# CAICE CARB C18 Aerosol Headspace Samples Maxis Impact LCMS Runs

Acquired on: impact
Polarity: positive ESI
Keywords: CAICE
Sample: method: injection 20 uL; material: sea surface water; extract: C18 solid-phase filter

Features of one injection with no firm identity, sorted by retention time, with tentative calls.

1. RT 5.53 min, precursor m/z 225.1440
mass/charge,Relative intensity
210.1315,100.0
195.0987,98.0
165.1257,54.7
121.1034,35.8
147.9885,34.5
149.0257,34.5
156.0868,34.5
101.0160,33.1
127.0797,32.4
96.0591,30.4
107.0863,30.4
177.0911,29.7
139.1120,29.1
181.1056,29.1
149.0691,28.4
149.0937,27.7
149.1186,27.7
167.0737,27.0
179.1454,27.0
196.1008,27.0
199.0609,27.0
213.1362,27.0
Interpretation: Mass differences fit C2H4O2 to 165.1257. Fragments with one fitting formula: 107.0863 C8H11+. No formula scored well. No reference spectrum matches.

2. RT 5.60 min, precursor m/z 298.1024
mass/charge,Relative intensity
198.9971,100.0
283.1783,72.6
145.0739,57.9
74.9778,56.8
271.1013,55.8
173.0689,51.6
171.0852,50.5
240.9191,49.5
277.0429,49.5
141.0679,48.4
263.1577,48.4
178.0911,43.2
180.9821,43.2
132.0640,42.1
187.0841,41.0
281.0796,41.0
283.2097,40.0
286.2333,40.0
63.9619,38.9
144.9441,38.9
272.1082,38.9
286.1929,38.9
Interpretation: Mass differences fit NH3 to 281.0796. Fragments with one fitting formula: 132.0640 C5H10NO3+. No formula scored well. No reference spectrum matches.

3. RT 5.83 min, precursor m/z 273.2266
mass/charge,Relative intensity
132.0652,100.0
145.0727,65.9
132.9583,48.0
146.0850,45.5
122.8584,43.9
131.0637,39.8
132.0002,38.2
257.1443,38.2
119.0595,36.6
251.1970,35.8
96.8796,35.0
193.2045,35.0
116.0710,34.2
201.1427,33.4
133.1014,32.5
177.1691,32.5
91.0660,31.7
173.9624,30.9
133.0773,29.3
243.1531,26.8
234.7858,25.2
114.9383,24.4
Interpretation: Fragments with one fitting formula: 116.0710 C5H10NO2+. No formula scored well. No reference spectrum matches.

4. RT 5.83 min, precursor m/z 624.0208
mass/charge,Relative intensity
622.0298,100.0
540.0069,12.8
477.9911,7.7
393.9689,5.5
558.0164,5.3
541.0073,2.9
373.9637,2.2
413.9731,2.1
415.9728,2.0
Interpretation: Reads as inorganic or metal-containing ion. A better scan would help confirm this. Confidence 0.75.

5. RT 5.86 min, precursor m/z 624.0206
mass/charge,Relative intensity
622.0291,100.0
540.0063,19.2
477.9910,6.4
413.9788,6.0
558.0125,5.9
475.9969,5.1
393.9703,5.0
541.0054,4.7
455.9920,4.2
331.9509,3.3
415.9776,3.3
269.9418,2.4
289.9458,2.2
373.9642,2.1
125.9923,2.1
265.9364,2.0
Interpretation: Reads as inorganic or metal-containing ion. A better scan would help confirm this. Confidence 0.75.

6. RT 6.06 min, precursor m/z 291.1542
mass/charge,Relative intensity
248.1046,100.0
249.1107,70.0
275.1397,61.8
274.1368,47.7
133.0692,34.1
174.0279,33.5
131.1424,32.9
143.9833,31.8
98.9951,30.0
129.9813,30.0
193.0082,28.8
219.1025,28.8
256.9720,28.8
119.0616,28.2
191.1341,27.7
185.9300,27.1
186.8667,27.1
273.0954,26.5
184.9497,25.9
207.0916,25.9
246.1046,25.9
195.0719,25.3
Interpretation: Mass differences fit C3H6 to 249.1107. Fragments with one fitting formula: 131.1424 C8H19O+. No formula scored well. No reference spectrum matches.

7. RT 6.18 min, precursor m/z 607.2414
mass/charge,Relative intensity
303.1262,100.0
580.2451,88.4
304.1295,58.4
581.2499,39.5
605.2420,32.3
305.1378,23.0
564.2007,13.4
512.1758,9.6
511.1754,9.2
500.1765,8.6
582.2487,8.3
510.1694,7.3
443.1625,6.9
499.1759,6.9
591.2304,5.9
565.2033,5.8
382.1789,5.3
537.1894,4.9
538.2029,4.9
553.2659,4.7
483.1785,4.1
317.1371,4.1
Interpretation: Ranked ion formulas (unconfirmed): C29H39N2O12+ (score 0.14, explains 90%). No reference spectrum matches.

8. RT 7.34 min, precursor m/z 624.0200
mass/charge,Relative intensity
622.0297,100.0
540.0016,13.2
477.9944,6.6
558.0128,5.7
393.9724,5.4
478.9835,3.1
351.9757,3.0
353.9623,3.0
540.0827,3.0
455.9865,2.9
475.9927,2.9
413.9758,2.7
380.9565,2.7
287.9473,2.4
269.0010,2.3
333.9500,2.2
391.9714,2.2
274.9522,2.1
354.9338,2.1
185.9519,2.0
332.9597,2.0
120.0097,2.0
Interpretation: Reads as inorganic or metal-containing ion. A better scan would help confirm this. Confidence 0.72.

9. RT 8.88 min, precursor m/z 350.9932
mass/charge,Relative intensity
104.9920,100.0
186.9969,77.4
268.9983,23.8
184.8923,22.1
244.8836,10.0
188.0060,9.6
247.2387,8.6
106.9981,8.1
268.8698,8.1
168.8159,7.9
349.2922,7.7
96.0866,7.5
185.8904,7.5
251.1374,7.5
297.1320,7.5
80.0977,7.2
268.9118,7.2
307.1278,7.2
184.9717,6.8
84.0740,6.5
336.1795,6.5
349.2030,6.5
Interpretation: Ranked ion formulas (unconfirmed): C9H7N2O13+ (score 0.10, explains 44%). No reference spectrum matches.

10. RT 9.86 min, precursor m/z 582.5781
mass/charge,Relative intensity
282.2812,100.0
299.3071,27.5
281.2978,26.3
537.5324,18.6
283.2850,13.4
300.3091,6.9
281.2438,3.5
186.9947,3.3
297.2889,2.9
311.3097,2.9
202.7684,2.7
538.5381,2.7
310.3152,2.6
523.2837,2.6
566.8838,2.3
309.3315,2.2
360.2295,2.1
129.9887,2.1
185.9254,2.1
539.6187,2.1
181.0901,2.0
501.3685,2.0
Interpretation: Ranked ion formulas (unconfirmed): C37H76NO3+ (score 0.11, explains 29%). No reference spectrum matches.

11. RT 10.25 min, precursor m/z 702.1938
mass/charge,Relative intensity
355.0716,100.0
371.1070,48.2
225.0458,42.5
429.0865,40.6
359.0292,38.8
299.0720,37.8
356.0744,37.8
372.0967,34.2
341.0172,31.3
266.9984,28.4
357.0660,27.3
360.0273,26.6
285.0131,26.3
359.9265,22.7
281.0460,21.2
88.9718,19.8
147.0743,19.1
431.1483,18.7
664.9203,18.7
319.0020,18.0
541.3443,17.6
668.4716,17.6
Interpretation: Reads as siloxane background ion. A better scan would help confirm this. Confidence 0.93.

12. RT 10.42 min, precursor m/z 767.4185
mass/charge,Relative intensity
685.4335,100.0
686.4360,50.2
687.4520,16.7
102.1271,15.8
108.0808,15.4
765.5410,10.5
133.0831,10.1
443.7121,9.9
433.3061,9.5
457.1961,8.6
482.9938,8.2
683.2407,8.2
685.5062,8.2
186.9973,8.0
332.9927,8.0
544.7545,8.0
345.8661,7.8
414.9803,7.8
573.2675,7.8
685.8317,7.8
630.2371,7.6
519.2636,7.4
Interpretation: Mass differences fit HPO3 to 687.4520. Fragments with one fitting formula: 102.1271 C6H16N+. No formula scored well. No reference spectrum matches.

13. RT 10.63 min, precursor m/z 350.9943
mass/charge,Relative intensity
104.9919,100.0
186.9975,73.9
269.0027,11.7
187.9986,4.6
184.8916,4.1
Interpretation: Ranked ion formulas (unconfirmed): C10H11N2O8S2+ (score 0.10, explains 87%). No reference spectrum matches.

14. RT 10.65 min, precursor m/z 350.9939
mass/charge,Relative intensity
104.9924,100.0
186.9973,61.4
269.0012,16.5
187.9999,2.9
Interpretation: Ranked ion formulas (unconfirmed): C10H11N2O8S2+ (score 0.10, explains 97%). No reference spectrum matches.

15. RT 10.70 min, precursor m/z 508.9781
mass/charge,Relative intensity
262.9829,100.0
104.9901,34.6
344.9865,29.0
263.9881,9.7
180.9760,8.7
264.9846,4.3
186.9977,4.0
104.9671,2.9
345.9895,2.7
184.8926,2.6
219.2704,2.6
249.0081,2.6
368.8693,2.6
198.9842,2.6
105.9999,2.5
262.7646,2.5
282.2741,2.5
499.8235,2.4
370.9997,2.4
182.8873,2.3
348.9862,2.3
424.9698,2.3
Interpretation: Reads as inorganic or metal-containing ion. Confidence 0.80.

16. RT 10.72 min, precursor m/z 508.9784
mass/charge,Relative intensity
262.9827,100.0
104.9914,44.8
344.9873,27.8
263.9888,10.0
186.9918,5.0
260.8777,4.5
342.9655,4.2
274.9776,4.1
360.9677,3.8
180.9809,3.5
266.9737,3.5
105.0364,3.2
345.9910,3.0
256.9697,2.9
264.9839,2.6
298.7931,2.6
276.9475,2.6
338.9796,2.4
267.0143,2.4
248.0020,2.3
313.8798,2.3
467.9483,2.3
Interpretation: Reads as inorganic or metal-containing ion. Confidence 0.80.

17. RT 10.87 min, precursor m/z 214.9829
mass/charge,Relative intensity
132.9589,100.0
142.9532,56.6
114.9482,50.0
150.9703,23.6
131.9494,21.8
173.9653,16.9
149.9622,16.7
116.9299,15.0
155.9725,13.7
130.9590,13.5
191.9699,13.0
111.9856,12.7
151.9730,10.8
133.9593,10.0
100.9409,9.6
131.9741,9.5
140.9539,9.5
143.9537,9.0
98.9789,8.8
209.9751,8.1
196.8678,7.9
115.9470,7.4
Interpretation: Reads as inorganic or metal-containing ion. Confidence 0.80.

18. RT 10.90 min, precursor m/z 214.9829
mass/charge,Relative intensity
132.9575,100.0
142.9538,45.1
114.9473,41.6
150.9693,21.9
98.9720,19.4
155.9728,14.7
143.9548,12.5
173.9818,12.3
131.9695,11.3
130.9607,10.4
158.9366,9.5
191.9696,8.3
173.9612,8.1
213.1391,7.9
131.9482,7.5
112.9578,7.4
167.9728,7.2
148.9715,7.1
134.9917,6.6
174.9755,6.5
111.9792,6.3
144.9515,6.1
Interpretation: Reads as inorganic or metal-containing ion. Confidence 0.80.

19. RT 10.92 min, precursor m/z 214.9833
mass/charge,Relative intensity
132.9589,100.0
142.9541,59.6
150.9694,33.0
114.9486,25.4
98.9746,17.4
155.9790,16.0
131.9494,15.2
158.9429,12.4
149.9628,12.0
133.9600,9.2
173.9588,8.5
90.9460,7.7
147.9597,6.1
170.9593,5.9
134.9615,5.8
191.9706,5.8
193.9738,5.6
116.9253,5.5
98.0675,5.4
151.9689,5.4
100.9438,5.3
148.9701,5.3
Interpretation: Reads as inorganic or metal-containing ion. Confidence 0.80.
